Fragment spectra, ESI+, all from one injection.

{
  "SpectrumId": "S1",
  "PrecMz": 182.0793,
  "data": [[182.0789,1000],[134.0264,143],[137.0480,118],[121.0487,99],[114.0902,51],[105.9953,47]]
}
Composition C7H13NNaO3+; not identified further. This scan alone may not settle the call. tR 0.6 min.

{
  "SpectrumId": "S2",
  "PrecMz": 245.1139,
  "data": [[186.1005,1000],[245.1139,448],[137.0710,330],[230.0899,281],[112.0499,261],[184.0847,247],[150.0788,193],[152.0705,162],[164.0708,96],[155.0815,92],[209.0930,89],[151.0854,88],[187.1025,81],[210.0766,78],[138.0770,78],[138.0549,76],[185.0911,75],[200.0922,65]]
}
Main product ions: 210.0766 C10H12NO4+, 209.0930 C10H13N2O3+, 164.0708 C9H10NO2+, 155.0815 C7H11N2O2+, 152.0705 C8H10NO2+, 137.0710 C7H9N2O+. [M+H]+ of C10H16N2O5, probably Palythine, COC1=C(NCC(=O)O)CC(O)(CO)CC1=N. tR 0.6 min.
Possible structures for C10H16N2O5 [M+H]+ (probability): Palythine, COC1=C(NCC(=O)O)CC(O)(CO)CC1=N (80%); other (20%)

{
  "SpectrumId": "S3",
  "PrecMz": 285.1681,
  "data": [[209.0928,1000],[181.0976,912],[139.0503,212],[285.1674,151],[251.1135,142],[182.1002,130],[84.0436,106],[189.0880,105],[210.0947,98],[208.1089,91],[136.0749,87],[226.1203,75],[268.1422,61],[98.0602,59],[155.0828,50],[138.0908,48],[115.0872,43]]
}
Fragment formulas: 189.0880 C8H9N6+, 181.0976 C9H13N2O2+, 139.0503 C6H7N2O2+, 84.0436 C4H6NO+. Ion formula probably C11H21N6O3+. tR 0.8 min.
Possible structures for C11H20N6O3 [M+H]+ (probability): N=C(N)NCCCC1NC(=O)C(CCC(N)=O)NC1=O (in silico) (17%); other (83%)

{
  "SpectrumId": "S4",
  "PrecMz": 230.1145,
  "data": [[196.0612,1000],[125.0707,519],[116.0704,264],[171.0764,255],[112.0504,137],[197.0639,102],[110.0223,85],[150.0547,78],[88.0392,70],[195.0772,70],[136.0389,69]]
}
Fragments: 171.0764 C7H11N2O3+, 125.0707 C6H9N2O+, 116.0704 C5H10NO2+. Composition C9H16N3O4+; not identified further. Class: Carboxylic acids and derivatives. tR 0.8 min.

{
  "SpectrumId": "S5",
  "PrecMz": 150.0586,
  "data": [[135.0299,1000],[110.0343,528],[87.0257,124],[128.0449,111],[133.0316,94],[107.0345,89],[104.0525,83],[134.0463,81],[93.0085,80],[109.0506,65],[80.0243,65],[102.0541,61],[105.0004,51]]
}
Composition C5H12NO2S+; not identified further. Much of the strong signal is not assigned to this ion. tR 0.8 min.

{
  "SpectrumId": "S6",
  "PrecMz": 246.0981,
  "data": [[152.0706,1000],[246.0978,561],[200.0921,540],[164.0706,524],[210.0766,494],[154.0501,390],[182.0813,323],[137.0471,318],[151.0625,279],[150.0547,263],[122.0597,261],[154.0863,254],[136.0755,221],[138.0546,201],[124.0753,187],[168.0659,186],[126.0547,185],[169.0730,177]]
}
Losses from the precursor: 2 H2O to 210.0766, CH2O2 to 200.0921, CH2O2 + H2O to 182.0813. Fragments: 200.0921 C9H14NO4+, 152.0706 C8H10NO2+. Tentatively Mycosporine glycine, COC1=C(NCC(=O)O)CC(O)(CO)CC1=O (C10H15NO6, [M+H]+). Class: Carboxylic acids and derivatives. tR 0.8 min.
Possible structures for C10H15NO6 [M+H]+ (probability): Mycosporine glycine, COC1=C(NCC(=O)O)CC(O)(CO)CC1=O (56%); other (44%)

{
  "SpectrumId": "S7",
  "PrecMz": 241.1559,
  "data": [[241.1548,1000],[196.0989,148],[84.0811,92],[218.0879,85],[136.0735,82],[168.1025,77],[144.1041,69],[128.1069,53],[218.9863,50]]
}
Composition C12H21N2O3+; not identified further. This scan alone may not settle the call. tR 1.0 min.

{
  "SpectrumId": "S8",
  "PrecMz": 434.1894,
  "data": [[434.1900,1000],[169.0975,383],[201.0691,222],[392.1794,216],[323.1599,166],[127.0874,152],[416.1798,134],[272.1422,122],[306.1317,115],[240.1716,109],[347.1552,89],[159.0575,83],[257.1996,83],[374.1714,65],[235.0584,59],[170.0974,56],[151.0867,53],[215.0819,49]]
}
Peaks explained: 416.1798 C17H30N5O3S2+, 169.0975 C8H13N2O2+, 127.0874 C6H11N2O+. Ion C17H32N5O4S2+, likely [M+H]+ of C17H31N5O4S2; structure open. tR 1.4 min.

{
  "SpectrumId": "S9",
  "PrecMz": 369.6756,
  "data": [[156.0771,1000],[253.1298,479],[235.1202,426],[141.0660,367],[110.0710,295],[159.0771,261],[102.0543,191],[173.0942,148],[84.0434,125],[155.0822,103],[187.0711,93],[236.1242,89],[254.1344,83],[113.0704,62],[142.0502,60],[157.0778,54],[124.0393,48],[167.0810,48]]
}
Small ions: 141.0660 C6H9N2O2+, 110.0710 C5H8N3+, 102.0543 C4H8NO2+. Formula: undetermined. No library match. tR 3.1 min.

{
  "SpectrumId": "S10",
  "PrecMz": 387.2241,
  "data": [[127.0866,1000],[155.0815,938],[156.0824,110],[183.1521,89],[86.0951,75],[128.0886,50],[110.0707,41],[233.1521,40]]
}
Fragments: 155.0815 C7H11N2O2+, 127.0866 C6H11N2O+. Ion formula probably C17H31N4O6+. tR 3.2 min.

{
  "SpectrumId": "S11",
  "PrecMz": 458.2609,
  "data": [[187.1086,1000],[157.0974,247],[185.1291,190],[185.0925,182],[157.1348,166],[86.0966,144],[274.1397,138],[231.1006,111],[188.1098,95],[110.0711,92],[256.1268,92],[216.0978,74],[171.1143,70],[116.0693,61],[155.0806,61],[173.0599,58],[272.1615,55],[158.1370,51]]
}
Assigned ions: 187.1086 C8H15N2O3+, 185.1291 C9H17N2O2+, 185.0925 C8H13N2O3+, 157.0974 C7H13N2O2+. [M+H]+ of C20H35N5O7; a weak lead is CC(C)CC(NC(=O)C(C)NC(=O)C1CCCN1C(=O)C(N)CO)C(=O)NC(C)C(=O)O or something close to it. Class: Polypeptides. tR 3.2 min.

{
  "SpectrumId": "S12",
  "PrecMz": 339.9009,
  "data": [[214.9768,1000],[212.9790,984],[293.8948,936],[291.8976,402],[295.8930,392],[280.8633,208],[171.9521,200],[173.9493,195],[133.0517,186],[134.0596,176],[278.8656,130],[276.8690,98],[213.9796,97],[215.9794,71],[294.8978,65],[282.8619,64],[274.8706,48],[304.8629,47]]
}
Likely inorganic or metal-containing ion. tR 3.3 min.

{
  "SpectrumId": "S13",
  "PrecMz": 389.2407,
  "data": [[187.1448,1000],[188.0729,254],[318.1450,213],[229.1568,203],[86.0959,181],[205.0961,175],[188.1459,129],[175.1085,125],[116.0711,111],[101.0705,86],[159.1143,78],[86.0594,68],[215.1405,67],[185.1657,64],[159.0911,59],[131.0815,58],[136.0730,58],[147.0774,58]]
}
Fragments: 205.0961 C11H13N2O2+, 187.1448 C9H19N2O2+, 86.0959 C5H12N+. Ion C17H33N4O6+, likely [M+H]+ of C17H32N4O6; structure open. tR 3.4 min.

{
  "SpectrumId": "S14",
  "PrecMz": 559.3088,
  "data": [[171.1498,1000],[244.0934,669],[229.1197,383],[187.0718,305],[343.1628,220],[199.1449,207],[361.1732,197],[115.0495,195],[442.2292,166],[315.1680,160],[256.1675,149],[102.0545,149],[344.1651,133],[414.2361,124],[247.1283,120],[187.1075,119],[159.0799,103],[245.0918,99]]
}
Fragment formulas: 442.2292 C19H32N5O7+, 244.0934 C9H14N3O5+, 229.1197 C11H13N6+, 199.1449 C10H19N2O2+, 171.1498 C9H19N2O+, 115.0495 C4H7N2O2+. Ion formula probably C24H43N6O9+. tR 3.4 min.
Possible structures for C24H42N6O9 [M+H]+ (probability): CC(C)CC(NC(=O)C(CC(=O)O)NC(=O)C(CC(N)=O)NC(=O)C(NC(=O)C(N)C(C)C)C(C)C)C(=O)O (23%); other (77%)

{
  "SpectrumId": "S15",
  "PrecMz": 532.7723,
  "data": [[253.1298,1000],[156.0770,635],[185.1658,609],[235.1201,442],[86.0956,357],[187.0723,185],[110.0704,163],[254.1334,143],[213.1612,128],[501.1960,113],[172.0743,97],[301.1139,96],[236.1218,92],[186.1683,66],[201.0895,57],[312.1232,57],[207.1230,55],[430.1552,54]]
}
Small ions: 110.0704 C5H8N3+, 86.0956 C5H12N+. Formula: undetermined. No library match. tR 3.4 min.

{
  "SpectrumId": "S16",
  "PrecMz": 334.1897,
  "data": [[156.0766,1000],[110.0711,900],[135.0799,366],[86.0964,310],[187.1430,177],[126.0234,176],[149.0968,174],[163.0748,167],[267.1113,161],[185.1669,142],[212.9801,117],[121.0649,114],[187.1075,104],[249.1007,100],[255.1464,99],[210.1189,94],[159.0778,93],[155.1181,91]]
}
Small ions: 149.0968 C10H13O+, 110.0711 C5H8N3+, 86.0964 C5H12N+. Formula: undetermined. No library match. tR 3.4 min.

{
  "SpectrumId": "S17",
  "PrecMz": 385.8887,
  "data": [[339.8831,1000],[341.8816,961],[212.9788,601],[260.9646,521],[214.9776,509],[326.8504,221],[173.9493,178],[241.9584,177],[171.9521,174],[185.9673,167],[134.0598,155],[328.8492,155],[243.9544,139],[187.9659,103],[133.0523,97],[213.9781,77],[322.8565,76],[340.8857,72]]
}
Likely inorganic or metal-containing ion. tR 3.5 min.

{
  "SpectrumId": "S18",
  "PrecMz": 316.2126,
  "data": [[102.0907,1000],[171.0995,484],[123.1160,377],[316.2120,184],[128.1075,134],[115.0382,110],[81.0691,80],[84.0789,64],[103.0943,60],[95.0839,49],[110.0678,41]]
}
Fragment formulas: 128.1075 C7H14NO+, 123.1160 C9H15+, 115.0382 C5H7O3+, 102.0907 C5H12NO+, 81.0691 C6H9+. Ion C16H30NO5+, likely [M+H]+ of C16H29NO5; structure open. tR 3.6 min.
Possible structures for C16H29NO5 [M+H]+ (probability): COC(=O)CCC(=O)OCCN1C(C)(C)CC(O)CC1(C)C (11%); CC1(C)CC(OC(=O)CCCC(=O)O)CC(C)(C)N1CCO (in silico) (3%); COC(=O)CCC(=O)OC1CC(C)(C)N(CCO)C(C)(C)C1 (in silico) (3%); other (83%)

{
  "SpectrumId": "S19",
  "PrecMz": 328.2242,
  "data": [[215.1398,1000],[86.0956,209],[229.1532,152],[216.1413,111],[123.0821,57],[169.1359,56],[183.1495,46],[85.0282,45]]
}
Fragment formulas: 215.1398 C10H19N2O3+, 183.1495 C10H19N2O+, 86.0956 C5H12N+. [M+H]+ of C16H29N3O4; a weak lead is Ile-Pro-Val, CCC(C)C(N)C(=O)N1CCCC1C(=O)NC(C(=O)O)C(C)C or something close to it. tR 3.6 min.
Possible structures for C16H29N3O4 [M+H]+ (probability): Ile-Pro-Val, CCC(C)C(N)C(=O)N1CCCC1C(=O)NC(C(=O)O)C(C)C (27%); Leu-Pro-Val, CC(C)CC(N)C(=O)N1CCCC1C(=O)NC(C(=O)O)C(C)C (13%); other (60%)

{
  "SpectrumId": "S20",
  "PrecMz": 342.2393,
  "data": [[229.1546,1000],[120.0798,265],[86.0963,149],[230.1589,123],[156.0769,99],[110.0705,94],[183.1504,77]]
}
Fragments: 229.1546 C11H21N2O3+, 120.0798 C8H10N+. [M+H]+ of C17H31N3O4; probably diprotin A, CCC(C)C(N)C(=O)N1CCCC1C(=O)NC(C(=O)O)C(C)CC or a near isomer. tR 3.9 min.
Possible structures for C17H31N3O4 [M+H]+ (probability): diprotin A, CCC(C)C(N)C(=O)N1CCCC1C(=O)NC(C(=O)O)C(C)CC (14%); Leu-Pro-Ile, CCC(C)C(NC(=O)C1CCCN1C(=O)C(N)CC(C)C)C(=O)O (4%); Ile-Pro-Leu, CCC(C)C(N)C(=O)N1CCCC1C(=O)NC(CC(C)C)C(=O)O (4%); other (78%)

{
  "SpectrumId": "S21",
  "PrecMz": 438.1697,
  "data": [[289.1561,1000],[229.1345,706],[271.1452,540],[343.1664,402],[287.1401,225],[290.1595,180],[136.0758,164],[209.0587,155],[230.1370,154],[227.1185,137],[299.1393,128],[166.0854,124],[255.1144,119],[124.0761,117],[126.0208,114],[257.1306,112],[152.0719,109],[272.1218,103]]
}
Small ions: 136.0758 C8H10NO+, 124.0761 C7H10NO+. Formula: undetermined. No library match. tR 3.9 min.

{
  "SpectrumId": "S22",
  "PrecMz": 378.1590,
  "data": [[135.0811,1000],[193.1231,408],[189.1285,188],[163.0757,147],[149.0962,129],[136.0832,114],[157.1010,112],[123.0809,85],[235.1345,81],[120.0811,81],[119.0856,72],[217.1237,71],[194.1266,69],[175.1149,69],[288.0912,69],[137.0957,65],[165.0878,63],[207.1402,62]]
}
Small ions: 157.1010 C12H13+, 149.0962 C10H13O+, 135.0811 C9H11O+. Formula: undetermined. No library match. tR 3.9 min.

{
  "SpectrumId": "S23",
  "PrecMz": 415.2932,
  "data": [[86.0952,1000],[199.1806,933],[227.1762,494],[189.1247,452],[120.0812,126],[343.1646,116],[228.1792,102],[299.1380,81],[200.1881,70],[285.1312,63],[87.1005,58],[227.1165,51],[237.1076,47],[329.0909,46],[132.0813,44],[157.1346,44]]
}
Composition C20H39N4O5+; not identified further. This scan alone may not settle the call. tR 4.1 min.

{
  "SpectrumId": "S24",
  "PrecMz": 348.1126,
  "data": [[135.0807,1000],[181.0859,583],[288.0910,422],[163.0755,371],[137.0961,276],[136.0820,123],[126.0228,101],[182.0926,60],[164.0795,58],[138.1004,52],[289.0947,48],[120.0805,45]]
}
Losses from the precursor: C2H4O2 to 288.0910. Ion formula probably C14H22NO7S+. tR 4.1 min.

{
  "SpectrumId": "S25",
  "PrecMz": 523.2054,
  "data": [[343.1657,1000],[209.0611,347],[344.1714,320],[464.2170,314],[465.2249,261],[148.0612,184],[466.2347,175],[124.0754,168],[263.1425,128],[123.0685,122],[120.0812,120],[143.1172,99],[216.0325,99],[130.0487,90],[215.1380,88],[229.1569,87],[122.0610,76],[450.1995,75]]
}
Small ions: 120.0812 C8H10N+. Formula: undetermined. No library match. tR 4.1 min.

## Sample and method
Organism: Kyphosus vaigiensis
Instrument: maXis
Preparation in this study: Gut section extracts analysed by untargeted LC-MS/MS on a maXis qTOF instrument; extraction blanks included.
Study design: Untargeted metabolomics of gut sections from Kyphosus fish fed monodiets of seaweeds (Sargassum, Gracilaria or a mixture) in captivity, compared with wild-caught fish. The design compares diets and gut sections.
This injection: treatment: Gracilaria diet; setting: farmed; material: gut (foregut or midgut)
Dataset: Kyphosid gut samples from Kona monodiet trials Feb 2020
